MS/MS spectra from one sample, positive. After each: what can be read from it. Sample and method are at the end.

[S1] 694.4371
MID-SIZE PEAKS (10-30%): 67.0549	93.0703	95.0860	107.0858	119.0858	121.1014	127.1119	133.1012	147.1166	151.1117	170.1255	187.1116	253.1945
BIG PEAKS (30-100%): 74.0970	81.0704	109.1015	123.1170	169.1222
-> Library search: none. Candidate ion formulas, none certain: C34H64NO13+ (89% of fragment height). If C34H64NO13+: peaks explained: 253.1945 C19H25+, 187.1116 C13H15O+, 169.1222 C10H17O2+, 151.1117 C10H15O+, 127.1119 C8H15O+, 119.0858 C9H11+, 109.1015 C8H13+, 107.0858 C8H11+, 95.0860 C7H11+, 93.0703 C7H9+, 81.0704 C6H9+, 67.0549 C5H7+. tR 9.1 min.

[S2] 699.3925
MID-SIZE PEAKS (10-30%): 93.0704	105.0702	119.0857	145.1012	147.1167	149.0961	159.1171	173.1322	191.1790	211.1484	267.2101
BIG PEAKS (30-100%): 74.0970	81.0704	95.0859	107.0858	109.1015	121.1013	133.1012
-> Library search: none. No formula scored well. Fragments with one fitting formula: 149.0961 C10H13O+, 119.0857 C9H11+, 109.1015 C8H13+, 107.0858 C8H11+, 105.0702 C8H9+, 95.0859 C7H11+, 93.0704 C7H9+, 81.0704 C6H9+, 74.0970 C4H12N+. tR 9.1 min.

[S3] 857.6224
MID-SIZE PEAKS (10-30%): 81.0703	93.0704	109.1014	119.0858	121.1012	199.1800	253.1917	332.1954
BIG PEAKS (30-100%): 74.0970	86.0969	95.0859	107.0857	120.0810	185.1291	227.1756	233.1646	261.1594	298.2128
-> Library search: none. No formula scored well. Fragments with one fitting formula: 120.0810 C8H10N+, 119.0858 C9H11+, 109.1014 C8H13+, 107.0857 C8H11+, 95.0859 C7H11+, 93.0704 C7H9+, 86.0969 C5H12N+, 81.0703 C6H9+, 74.0970 C4H12N+. Commonly read as 120.0810 (phenylalanine immonium), 86.0969 (leucine or isoleucine immonium), though other structures fit. tR 9.1 min.

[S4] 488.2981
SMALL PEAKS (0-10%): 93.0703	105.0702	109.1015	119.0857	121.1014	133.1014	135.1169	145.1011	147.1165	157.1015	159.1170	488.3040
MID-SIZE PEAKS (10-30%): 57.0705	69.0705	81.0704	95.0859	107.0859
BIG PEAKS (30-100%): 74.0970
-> Tentative composition C26H43NNaO6+. Another ion of the same compound would help confirm this. (p = 0.74). tR 9.1 min.
Annotated peaks: m/z 57.0705 C4H9+; m/z 69.0705 C5H9+; m/z 74.0970 C4H12N+; m/z 81.0704 C6H9+; m/z 93.0703 C7H9+; m/z 95.0859 C7H11+; m/z 105.0702 C8H9+; m/z 107.0859 C8H11+; m/z 109.1015 C8H13+; m/z 119.0857 C9H11+; m/z 488.3040 C26H43NNaO6+ precursor

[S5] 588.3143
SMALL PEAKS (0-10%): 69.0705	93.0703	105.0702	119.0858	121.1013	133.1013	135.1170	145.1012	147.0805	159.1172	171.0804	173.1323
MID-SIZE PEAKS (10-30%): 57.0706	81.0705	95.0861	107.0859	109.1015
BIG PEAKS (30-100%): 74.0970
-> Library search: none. Candidate ion formulas, none certain: C25H51NO12P+ (90% of fragment height). Fragments with one fitting formula: 171.0804 C12H11O+, 119.0858 C9H11+, 109.1015 C8H13+, 107.0859 C8H11+, 105.0702 C8H9+, 95.0861 C7H11+, 93.0703 C7H9+, 81.0705 C6H9+, 74.0970 C4H12N+. tR 9.1 min.

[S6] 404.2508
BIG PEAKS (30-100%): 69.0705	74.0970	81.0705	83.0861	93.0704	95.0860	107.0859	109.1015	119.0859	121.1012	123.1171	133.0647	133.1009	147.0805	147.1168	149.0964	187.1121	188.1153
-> Likely formula C24H34O5 ([M+H]+, ion C24H35O5+). What was isolated is the M+1 isotope of that ion. (p = 0.78). tR 9.0 min.

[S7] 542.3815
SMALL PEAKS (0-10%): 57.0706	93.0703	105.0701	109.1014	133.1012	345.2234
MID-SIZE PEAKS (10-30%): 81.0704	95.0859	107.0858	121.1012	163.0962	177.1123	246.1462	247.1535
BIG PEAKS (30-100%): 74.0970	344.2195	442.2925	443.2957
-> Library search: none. Candidate ion formulas, none certain: C26H57NO8P+ (73% of fragment height). Fragments with one fitting formula: 109.1014 C8H13+, 107.0858 C8H11+, 105.0701 C8H9+, 95.0859 C7H11+, 93.0703 C7H9+, 81.0704 C6H9+, 74.0970 C4H12N+. tR 9.1 min.

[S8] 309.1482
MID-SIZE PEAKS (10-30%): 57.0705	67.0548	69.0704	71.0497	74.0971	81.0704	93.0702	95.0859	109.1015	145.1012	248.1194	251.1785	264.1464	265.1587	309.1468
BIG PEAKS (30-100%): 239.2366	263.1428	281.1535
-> Tentative composition C20H21O3+. (p = 0.50). tR 9.0 min.
Structure candidates for C20H22O4 [M+H-H2O]+, most likely first: Cc1cc(=O)c(C)c2c3c1CC1C4CC(C)C(CC2)(C(=O)O4)C31O 7%; Arthrinin B, C=Cc1c(C)cc2c(c1O)C13CC1CCC1(C)C(=O)OC(C2O)C13 5%; Cc1c2c3c(cc(=O)c1C)CCC14C(=O)OC(CC1C)C(C2)C34O 3%; other 85%
Annotated peaks: m/z 57.0705 C4H9+; m/z 67.0548 C5H7+; m/z 69.0704 C5H9+; m/z 71.0497 C4H7O+; m/z 81.0704 C6H9+; m/z 93.0702 C7H9+; m/z 95.0859 C7H11+; m/z 109.1015 C8H13+; m/z 248.1194 C18H16O+•; m/z 263.1428 C19H19O+ (CH2O2 lost); m/z 265.1587 C19H21O+ (CO2 lost); m/z 281.1535 C19H21O2+ (CO lost); m/z 309.1468 C20H21O3+ precursor

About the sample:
Source given for the study: environmental samples
MS platform: Q Exactive HF
Preparation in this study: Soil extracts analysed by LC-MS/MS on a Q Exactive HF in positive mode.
Run details: method: positive mode LC-MS/MS, Q Exactive HF; setting: forest; material: forest soil
Title: Tuebingen Forest Soil Meta-Metabolome
